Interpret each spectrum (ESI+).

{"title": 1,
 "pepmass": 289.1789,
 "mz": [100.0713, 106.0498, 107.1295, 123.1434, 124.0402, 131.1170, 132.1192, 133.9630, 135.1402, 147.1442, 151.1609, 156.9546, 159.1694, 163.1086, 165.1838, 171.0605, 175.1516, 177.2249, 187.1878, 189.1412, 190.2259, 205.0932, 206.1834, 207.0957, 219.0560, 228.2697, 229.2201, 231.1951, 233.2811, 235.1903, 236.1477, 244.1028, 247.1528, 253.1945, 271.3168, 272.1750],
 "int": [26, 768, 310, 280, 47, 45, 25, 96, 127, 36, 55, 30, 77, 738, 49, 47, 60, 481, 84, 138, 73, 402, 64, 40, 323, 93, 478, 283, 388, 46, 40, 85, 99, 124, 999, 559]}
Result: Best ion formula, uncertain: C18H25O3+. A better scan would help confirm this. Some main peaks are unassigned, so the spectrum may be mixed. It comes off at 2826 s.

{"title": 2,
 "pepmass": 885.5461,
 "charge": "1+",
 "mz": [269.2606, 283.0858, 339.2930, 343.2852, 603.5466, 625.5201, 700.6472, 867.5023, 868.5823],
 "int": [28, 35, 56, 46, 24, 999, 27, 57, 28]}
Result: C47H82O13P+; most likely C47H81O13P as [M+H]+. No structure assigned. (p = 0.81). It comes off at 2828 s.
Fragment ions: 343.2852 = C20H39O4+; 625.5201 = C41H69O4+

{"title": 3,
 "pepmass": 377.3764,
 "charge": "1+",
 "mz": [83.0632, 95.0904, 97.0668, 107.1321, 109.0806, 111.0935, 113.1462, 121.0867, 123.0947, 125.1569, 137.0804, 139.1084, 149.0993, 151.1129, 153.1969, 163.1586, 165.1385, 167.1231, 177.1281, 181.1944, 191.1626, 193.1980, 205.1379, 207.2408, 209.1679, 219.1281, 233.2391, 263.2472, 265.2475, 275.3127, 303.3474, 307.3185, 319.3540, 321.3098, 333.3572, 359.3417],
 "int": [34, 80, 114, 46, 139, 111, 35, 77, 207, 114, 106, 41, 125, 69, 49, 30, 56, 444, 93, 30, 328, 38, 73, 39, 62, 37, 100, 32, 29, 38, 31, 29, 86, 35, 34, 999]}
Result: Best ion formula, uncertain: C26H49O+. A better scan would help confirm this. Some main peaks are unassigned, so the spectrum may be mixed. It comes off at 2825 s.

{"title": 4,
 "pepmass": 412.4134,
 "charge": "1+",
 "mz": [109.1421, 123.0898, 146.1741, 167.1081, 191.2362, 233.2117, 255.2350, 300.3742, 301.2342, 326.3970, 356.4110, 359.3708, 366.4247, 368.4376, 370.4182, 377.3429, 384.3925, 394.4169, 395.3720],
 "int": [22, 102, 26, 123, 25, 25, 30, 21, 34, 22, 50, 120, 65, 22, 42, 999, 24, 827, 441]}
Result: Best ion formula, uncertain: C26H54NO2+. A better scan would help confirm this. Some main peaks are unassigned, so the spectrum may be mixed. It comes off at 2792 s.

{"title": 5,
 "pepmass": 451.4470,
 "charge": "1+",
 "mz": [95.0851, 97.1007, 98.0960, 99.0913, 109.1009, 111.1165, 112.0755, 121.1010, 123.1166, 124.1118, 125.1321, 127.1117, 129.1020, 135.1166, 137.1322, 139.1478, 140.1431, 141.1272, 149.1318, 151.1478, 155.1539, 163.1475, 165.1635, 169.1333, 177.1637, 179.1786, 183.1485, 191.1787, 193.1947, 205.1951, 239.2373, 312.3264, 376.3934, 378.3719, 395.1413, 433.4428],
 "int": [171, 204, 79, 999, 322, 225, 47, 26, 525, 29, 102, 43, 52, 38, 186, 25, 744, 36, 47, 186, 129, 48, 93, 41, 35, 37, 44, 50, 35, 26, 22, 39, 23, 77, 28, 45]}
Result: By mass alone: 165.1635 C12H21+, 155.1539 C9H19N2+, 151.1478 C11H19+, 140.1431 C9H18N+, 137.1322 C10H17+, 125.1321 C9H17+, 123.1166 C9H15+, 111.1165 C8H15+, 109.1009 C8H13+, 99.0913 C5H11N2+, 98.0960 C6H12N+, 97.1007 C7H13+, 95.0851 C7H11+. It comes off at 2794 s.

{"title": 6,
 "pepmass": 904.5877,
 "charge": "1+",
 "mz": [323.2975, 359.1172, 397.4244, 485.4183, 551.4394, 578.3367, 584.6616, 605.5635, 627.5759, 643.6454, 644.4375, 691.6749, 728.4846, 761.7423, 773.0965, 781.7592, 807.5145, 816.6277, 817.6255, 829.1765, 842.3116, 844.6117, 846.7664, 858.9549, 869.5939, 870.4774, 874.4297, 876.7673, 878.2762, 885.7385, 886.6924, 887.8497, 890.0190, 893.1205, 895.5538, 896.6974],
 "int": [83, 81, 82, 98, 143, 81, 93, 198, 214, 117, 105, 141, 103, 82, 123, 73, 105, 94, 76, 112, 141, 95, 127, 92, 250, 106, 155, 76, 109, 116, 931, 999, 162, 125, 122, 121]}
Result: Best ion formula, uncertain: C47H87NO13P+. Some main peaks are unassigned, so the spectrum may be mixed. It comes off at 2806 s.

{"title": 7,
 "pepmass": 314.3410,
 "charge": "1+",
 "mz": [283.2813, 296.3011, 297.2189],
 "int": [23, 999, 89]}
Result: Best ion formula, uncertain: C20H44NO+. Some main peaks are unassigned, so the spectrum may be mixed. It comes off at 2823 s.

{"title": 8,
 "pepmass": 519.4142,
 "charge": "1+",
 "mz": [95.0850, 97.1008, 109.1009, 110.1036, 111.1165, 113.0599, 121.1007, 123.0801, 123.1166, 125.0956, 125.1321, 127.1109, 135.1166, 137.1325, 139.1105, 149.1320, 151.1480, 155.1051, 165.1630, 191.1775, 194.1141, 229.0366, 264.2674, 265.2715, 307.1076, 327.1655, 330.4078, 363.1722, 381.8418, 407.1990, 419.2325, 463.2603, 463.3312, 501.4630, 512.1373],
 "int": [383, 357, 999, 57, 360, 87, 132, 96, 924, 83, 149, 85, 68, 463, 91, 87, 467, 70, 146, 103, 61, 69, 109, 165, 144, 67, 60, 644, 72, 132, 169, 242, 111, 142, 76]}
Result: By mass alone: 165.1630 C12H21+, 151.1480 C11H19+, 149.1320 C11H17+, 137.1325 C10H17+, 135.1166 C10H15+, 125.1321 C9H17+, 123.1166 C9H15+, 121.1007 C9H13+, 113.0599 C6H9O2+, 111.1165 C8H15+, 109.1009 C8H13+, 97.1008 C7H13+, 95.0850 C7H11+. It comes off at 2813 s.

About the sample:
Sample origin: Homo sapiens
Instrument: LTQ Orbitrap Velos
This injection: extract: MPLEx chloroform phase (lipids); treatment: mock infection; material: primary human microvascular endothelial cells; time: 0 h; method: lipidomics, positive mode, HSS T3 column, LTQ Orbitrap Velos
Data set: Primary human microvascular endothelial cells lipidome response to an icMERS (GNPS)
